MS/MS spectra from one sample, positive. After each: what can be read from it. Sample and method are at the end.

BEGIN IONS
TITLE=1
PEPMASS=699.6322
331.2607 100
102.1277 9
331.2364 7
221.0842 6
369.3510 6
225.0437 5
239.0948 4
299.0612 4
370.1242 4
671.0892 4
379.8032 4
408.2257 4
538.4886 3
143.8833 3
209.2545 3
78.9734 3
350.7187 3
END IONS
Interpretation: Composition C42H84NO6+; not identified further. What was isolated is the M+1 isotope of that ion. The spectrum may be mixed. tR 753 s. Collision energy 23.

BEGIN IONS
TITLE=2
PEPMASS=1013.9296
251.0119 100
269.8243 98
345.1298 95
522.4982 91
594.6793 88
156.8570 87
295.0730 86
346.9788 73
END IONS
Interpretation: Tentative composition C65H122NO6+. What was isolated is the M+1 isotope of that ion. tR 753 s. Collision energy 23.

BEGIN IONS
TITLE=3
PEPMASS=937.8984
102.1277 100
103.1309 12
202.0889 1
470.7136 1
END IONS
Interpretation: Composition C59H118NO6+; not identified further. What was isolated is the M+1 isotope of that ion. Confidence 0.93. tR 754 s. Collision energy 23.

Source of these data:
Organism or sample type: Homo sapiens
Acquired on: Thermo Orbitrap Exploris 240
Preparation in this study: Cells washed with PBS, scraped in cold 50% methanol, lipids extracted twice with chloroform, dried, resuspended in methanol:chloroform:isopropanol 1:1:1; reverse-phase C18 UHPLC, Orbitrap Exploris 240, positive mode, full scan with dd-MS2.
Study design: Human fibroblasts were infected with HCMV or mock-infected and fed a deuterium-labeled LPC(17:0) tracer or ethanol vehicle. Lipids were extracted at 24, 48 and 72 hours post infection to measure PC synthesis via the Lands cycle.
Sample: time: 24 hours post infection; treatment: HCMV infection (TB40/E-GFP); strain: HFF-hTERT fibroblasts; material: cultured fibroblast cells
Data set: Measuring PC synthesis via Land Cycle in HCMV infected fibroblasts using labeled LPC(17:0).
